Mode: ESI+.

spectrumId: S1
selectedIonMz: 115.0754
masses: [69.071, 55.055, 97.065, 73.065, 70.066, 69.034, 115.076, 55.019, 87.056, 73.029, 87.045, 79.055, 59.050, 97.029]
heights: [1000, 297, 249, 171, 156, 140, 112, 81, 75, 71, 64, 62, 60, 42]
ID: Mass differences fit H2O to 97.065, C2H2O to 73.065, CH2O2 to 69.071, C2H4O2 to 55.055. Fragments with one fitting formula: 97.065 C6H9O+, 87.056 C3H7N2O+, 87.045 C4H7O2+, 73.065 C4H9O+, 73.029 C3H5O2+, 70.066 C4H8N+, 69.071 C5H9+, 69.034 C4H5O+, 59.050 C3H7O+, 55.055 C4H7+, 55.019 C3H3O+. RT 0.1 min.

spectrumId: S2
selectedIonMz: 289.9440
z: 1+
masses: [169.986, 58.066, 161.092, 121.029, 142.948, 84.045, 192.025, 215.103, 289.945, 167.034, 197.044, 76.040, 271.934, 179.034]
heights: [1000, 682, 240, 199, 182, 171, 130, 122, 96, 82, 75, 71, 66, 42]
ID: Fragments with one fitting formula: 84.045 C4H6NO+, 76.040 C2H6NO2+, 58.066 C3H8N+. RT 0.4 min.

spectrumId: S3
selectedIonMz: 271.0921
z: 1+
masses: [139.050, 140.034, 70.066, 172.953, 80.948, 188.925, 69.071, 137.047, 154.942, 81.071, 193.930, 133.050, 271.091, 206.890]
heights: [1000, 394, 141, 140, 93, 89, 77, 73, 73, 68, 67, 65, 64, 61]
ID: Mass differences fit C5H8O4 to 139.050. Candidate ion formulas, none certain: C11H15N2O6+ (score 0.54, explains 62%). If right, neutral C11H14N2O6, [M+H]+. If C11H15N2O6+: main product ions: 140.034 C6H6NO3+, 139.050 C6H7N2O2+, 133.050 C5H9O4+, 81.071 C6H9+, 70.066 C4H8N+, 69.071 C5H9+. RT 0.5 min.

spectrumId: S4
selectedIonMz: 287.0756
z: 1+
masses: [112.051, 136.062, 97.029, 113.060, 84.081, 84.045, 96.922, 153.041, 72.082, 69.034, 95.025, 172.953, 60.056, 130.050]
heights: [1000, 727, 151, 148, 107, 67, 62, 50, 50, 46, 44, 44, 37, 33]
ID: Fragments with one fitting formula: 113.060 C6H9O2+, 112.051 C4H6N3O+, 97.029 C5H5O2+, 84.081 C5H10N+, 84.045 C4H6NO+. RT 0.5 min.

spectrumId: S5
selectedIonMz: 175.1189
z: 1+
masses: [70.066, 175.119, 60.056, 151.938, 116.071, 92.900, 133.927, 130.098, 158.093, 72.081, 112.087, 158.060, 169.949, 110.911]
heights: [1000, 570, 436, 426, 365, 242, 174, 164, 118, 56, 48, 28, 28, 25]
assignment: ["C4H8N+", "precursor", null, null, "C5H10NO2+ (*CCCC(N)C(=O)O)", null, null, "C5H12N3O+", "C6H12N3O2+", "C4H10N+", "C5H10N3+", null, null, null]
ID: Likely Arginine, NC(N)=NCCCC(N)C(=O)O (C6H14N4O2, [M+H]+). Class: Carboxylic acids and derivatives. (p = 0.88). RT 0.6 min.
Structure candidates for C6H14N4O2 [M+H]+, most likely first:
- Arginine, NC(N)=NCCCC(N)C(=O)O 88%
- not listed 12%

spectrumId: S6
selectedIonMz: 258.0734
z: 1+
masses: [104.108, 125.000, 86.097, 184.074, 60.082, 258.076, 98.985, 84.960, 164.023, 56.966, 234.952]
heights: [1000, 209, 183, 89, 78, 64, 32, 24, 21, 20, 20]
assignment: ["C5H14NO+", "C4H6KO2+", "C5H12N+", "C7H15KNO2+", "C3H10N+", "precursor", null, null, null, null, null]
ID: Likely pantothenic acid, CC(C)(CO)C(O)C(=O)NCCC(=O)O (C9H17NO5, [M+K]+). This ion alone may not settle the call. (p = 0.77). RT 0.7 min.

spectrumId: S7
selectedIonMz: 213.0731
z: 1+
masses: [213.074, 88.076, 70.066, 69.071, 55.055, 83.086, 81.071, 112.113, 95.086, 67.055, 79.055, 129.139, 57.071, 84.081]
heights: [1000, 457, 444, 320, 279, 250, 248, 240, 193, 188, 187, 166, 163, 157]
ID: Fragments with one fitting formula: 83.086 C6H11+, 81.071 C6H9+, 69.071 C5H9+, 67.055 C5H7+, 57.071 C4H9+, 55.055 C4H7+. RT 0.8 min.

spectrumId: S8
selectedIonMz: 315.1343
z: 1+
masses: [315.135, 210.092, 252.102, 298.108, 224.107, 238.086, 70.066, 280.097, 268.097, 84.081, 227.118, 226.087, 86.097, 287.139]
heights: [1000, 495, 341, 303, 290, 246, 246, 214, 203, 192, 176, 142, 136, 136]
assignment: ["precursor", "C14H12NO+", "C16H14NO2+", "C17H16NO4+", "C15H14NO+", "C15H12NO2+", "C4H8N+", "C17H14NO3+", "C16H14NO3+", "C5H10N+", "C14H15N2O+", "C14H12NO2+", "C5H12N+", "C16H19N2O3+"]
ID: C17H19N2O4+; most likely C17H18N2O4 as [M+H]+. No structure assigned. (p = 0.71). RT 2.1 min.

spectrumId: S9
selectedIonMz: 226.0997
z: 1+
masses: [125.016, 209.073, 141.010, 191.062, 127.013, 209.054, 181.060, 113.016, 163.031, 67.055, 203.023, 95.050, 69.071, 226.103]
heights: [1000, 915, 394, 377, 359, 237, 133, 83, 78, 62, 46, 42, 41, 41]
assignment: ["C7H6Cl+", "C12H14ClO+", "C7H6ClO+", "C12H12Cl+", null, null, null, "C6H6Cl+", "C10H8Cl+", "C5H7+", null, "C6H7O+", "C5H9+", null]
ID: Ion formula probably C12H17ClNO+. (p = 0.80). RT 2.1 min.

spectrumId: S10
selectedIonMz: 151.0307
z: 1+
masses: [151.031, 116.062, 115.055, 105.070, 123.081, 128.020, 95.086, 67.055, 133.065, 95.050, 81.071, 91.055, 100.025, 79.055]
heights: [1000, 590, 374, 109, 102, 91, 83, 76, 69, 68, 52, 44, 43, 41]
assignment: ["precursor", "C9H8+•", "C9H7+", null, null, null, null, "C5H7+", null, null, null, "C7H7+", null, "C6H7+"]
ID: Composition C9H8Cl+; not identified further. This scan alone may not settle the call. (p = 0.97). RT 2.2 min.

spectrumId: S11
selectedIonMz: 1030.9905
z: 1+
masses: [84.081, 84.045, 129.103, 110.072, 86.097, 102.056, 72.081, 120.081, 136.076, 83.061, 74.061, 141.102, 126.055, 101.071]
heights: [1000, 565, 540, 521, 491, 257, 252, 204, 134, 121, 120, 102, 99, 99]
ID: Fragments with one fitting formula: 120.081 C8H10N+, 110.072 C5H8N3+, 102.056 C4H8NO2+, 101.071 C4H9N2O+, 86.097 C5H12N+, 84.081 C5H10N+, 84.045 C4H6NO+, 83.061 C4H7N2+, 74.061 C3H8NO+, 72.081 C4H10N+. RT 2.3 min.

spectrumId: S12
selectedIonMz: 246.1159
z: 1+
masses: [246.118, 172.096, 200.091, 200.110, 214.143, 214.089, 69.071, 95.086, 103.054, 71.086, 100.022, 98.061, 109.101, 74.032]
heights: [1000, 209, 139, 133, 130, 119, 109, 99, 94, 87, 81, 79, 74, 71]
assignment: ["precursor", null, null, null, null, null, "C5H9+", "C7H11+", "C8H7+", "C5H11+", "C4H6NS+", "C5H8NO+", "C8H13+", null]
ID: Ion formula probably C11H20NO3S+. This scan alone may not settle the call. (p = 0.87). RT 2.4 min.

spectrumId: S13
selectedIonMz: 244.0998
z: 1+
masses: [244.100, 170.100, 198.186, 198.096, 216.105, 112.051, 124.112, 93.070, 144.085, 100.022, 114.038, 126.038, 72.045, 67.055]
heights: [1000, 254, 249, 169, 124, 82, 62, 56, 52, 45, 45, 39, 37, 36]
assignment: ["precursor", "C9H16NS+", null, "C10H16NOS+", "C10H18NO2S+", null, "C8H14N+", "C7H9+", "C7H14NS+", "C4H6NS+", "C5H8NS+", "C6H8NS+", "C3H6NO+", "C5H7+"]
ID: C11H18NO3S+; most likely C11H17NO3S as [M+H]+. No structure assigned. (p = 0.81). RT 2.5 min.

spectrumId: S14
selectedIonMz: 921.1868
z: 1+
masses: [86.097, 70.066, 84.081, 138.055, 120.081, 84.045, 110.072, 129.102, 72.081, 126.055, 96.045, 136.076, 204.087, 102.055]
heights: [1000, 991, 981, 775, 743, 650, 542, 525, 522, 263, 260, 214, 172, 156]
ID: Fragments with one fitting formula: 120.081 C8H10N+, 110.072 C5H8N3+, 102.055 C4H8NO2+, 96.045 C5H6NO+, 86.097 C5H12N+, 84.081 C5H10N+, 84.045 C4H6NO+, 72.081 C4H10N+, 70.066 C4H8N+. RT 2.5 min.

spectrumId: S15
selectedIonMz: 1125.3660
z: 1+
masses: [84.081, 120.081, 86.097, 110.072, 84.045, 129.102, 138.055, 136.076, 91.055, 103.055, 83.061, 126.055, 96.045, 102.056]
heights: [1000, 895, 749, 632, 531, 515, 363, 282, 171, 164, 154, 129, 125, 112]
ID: Fragments with one fitting formula: 120.081 C8H10N+, 110.072 C5H8N3+, 103.055 C8H7+, 102.056 C4H8NO2+, 96.045 C5H6NO+, 91.055 C7H7+, 86.097 C5H12N+, 84.081 C5H10N+, 84.045 C4H6NO+, 83.061 C4H7N2+. RT 2.6 min.

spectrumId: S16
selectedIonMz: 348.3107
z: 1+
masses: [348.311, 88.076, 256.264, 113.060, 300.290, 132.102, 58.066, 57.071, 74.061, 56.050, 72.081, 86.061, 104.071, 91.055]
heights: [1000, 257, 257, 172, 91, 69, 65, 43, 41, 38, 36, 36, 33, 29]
assignment: ["precursor", "C4H10NO+", "C16H34NO+", "C6H9O2+", "C18H38NO2+", "C6H14NO2+", "C3H8N+", "C4H9+", "C3H8NO+", "C3H6N+", "C4H10N+", "C4H8NO+", "C4H10NO2+", "C7H7+"]
ID: Ion formula probably C19H42NO4+. This scan alone may not settle the call. (p = 0.87). RT 2.8 min.

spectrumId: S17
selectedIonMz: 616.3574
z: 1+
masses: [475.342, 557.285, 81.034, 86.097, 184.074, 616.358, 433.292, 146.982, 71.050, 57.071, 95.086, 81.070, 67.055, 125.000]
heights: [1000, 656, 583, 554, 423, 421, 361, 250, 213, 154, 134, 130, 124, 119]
assignment: ["C27H48NaO5+", "C26H47NaO9P+", "C5H5O+", "C5H12N+", null, "precursor", "C24H42NaO5+", "C2H5NaO4P+", "C4H7O+", "C4H9+", "C7H11+", "C6H9+", "C5H7+", null]
ID: Ion formula probably C29H56NNaO9P+. This ion alone may not settle the call. (p = 0.70). RT 3.0 min.

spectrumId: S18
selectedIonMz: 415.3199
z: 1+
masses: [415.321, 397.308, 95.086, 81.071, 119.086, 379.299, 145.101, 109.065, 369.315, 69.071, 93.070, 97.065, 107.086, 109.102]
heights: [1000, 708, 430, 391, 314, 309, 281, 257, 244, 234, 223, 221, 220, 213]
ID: Mass differences fit CH2O2 to 369.315. Fragments with one fitting formula: 145.101 C11H13+, 119.086 C9H11+, 109.102 C8H13+, 109.065 C7H9O+, 107.086 C8H11+, 97.065 C6H9O+, 95.086 C7H11+, 93.070 C7H9+, 81.071 C6H9+, 69.071 C5H9+. RT 3.2 min.

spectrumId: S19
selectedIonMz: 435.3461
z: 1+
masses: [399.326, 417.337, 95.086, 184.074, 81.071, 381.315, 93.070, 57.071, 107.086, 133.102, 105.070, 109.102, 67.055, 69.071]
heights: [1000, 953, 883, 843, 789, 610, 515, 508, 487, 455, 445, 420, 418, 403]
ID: Mass differences fit H2O to 417.337. Fragments with one fitting formula: 133.102 C10H13+, 109.102 C8H13+, 107.086 C8H11+, 105.070 C8H9+, 95.086 C7H11+, 93.070 C7H9+, 81.071 C6H9+, 69.071 C5H9+, 67.055 C5H7+, 57.071 C4H9+. RT 3.2 min.

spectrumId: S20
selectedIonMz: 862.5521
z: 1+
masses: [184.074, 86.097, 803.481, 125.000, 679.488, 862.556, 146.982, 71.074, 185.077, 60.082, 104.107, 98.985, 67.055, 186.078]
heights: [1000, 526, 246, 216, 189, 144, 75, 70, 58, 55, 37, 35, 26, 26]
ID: Mass differences fit C3H9N to 803.481. Fragments with one fitting formula: 86.097 C5H12N+, 60.082 C3H10N+. RT 3.4 min.

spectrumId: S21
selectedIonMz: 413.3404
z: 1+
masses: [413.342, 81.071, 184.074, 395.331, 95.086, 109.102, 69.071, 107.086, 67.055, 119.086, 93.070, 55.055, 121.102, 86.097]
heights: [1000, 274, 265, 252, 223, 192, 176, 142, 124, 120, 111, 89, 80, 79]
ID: Mass differences fit H2O to 395.331. Fragments with one fitting formula: 121.102 C9H13+, 119.086 C9H11+, 109.102 C8H13+, 107.086 C8H11+, 95.086 C7H11+, 93.070 C7H9+, 86.097 C5H12N+, 81.071 C6H9+, 69.071 C5H9+, 67.055 C5H7+, 55.055 C4H7+. RT 3.4 min.

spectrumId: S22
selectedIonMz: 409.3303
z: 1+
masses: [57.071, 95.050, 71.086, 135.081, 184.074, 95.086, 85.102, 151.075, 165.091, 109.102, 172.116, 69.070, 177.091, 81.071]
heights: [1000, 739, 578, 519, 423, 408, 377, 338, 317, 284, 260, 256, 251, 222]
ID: Fragments with one fitting formula: 109.102 C8H13+, 95.086 C7H11+, 95.050 C6H7O+, 85.102 C6H13+, 81.071 C6H9+, 71.086 C5H11+, 69.070 C5H9+, 57.071 C4H9+. RT 3.4 min.

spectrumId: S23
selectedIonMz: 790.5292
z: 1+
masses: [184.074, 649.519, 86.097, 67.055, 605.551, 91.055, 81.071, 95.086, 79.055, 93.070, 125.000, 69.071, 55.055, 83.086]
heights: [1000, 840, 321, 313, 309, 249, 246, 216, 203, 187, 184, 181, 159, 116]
assignment: [null, "C41H70NaO4+", "C5H12N+", "C5H7+", null, "C7H7+", "C6H9+", "C7H11+", "C6H7+", "C7H9+", null, "C5H9+", "C4H7+", "C6H11+"]
ID: Ion formula probably C43H78NNaO8P+. This ion alone may not settle the call. (p = 0.84). RT 3.7 min.

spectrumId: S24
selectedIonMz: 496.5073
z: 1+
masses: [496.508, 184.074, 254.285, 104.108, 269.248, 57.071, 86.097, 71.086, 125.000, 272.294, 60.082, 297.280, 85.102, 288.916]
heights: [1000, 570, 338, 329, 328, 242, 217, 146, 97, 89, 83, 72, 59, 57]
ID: Fragments with one fitting formula: 104.108 C5H14NO+, 86.097 C5H12N+, 85.102 C6H13+, 71.086 C5H11+, 60.082 C3H10N+, 57.071 C4H9+. RT 3.9 min.

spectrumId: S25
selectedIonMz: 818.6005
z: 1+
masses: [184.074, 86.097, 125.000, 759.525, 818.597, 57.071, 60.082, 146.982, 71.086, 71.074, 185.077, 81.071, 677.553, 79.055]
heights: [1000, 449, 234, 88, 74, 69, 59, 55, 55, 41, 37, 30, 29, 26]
assignment: ["C5H15NO4P+", "C5H12N+", "C2H6O4P+", null, null, "C4H9+", "C3H10N+", null, "C5H11+", null, null, null, null, null]
ID: C48H85NO7P+; most likely C48H84NO7P as [M+H]+. No structure assigned. Class: Glycerophospholipids. (p = 0.88). RT 4.5 min.

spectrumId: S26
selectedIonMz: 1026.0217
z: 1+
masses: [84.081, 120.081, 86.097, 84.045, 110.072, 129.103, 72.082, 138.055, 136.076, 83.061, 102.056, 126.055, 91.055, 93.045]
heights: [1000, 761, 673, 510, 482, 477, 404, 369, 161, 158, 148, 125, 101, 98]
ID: Fragments with one fitting formula: 120.081 C8H10N+, 110.072 C5H8N3+, 102.056 C4H8NO2+, 93.045 C5H5N2+, 91.055 C7H7+, 86.097 C5H12N+, 84.081 C5H10N+, 84.045 C4H6NO+, 83.061 C4H7N2+, 72.082 C4H10N+. RT 5.9 min.

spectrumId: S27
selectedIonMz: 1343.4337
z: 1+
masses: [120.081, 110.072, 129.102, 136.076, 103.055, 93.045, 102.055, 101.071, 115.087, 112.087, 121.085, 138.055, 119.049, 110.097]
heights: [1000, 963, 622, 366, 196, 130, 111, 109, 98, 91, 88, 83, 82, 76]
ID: Fragments with one fitting formula: 138.055 C7H8NO2+, 120.081 C8H10N+, 115.087 C5H11N2O+, 112.087 C5H10N3+, 110.097 C7H12N+, 110.072 C5H8N3+, 103.055 C8H7+, 102.055 C4H8NO2+, 101.071 C4H9N2O+, 93.045 C5H5N2+. RT 5.9 min.

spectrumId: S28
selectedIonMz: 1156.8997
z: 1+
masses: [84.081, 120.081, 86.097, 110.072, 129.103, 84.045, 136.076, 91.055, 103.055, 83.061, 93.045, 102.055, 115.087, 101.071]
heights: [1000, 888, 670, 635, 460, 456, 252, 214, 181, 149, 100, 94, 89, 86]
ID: Fragments with one fitting formula: 120.081 C8H10N+, 115.087 C5H11N2O+, 110.072 C5H8N3+, 103.055 C8H7+, 102.055 C4H8NO2+, 101.071 C4H9N2O+, 93.045 C5H5N2+, 91.055 C7H7+, 86.097 C5H12N+, 84.081 C5H10N+, 84.045 C4H6NO+, 83.061 C4H7N2+. RT 5.9 min.

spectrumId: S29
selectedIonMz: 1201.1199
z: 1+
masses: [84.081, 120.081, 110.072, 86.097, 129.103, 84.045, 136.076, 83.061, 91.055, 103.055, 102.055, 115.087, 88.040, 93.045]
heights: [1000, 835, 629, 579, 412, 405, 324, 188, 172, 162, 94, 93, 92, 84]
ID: Fragments with one fitting formula: 120.081 C8H10N+, 115.087 C5H11N2O+, 110.072 C5H8N3+, 103.055 C8H7+, 102.055 C4H8NO2+, 93.045 C5H5N2+, 91.055 C7H7+, 88.040 C3H6NO2+, 86.097 C5H12N+, 84.081 C5H10N+, 84.045 C4H6NO+, 83.061 C4H7N2+. RT 6.1 min.

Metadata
Source: Mus musculus
Instrument: Q Exactive Plus
Study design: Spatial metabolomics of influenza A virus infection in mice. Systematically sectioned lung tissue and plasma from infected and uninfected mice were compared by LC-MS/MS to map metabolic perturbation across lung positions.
This injection: treatment: influenza A virus infection; method: C8 reverse phase, positive polarity, ddMS2, Q Exactive Plus; latitude and longitude as deposited: 35.19 N, 97.44 W; health: influenza; material: lung tissue; extract: methanol-water then dichloromethane-methanol
Project: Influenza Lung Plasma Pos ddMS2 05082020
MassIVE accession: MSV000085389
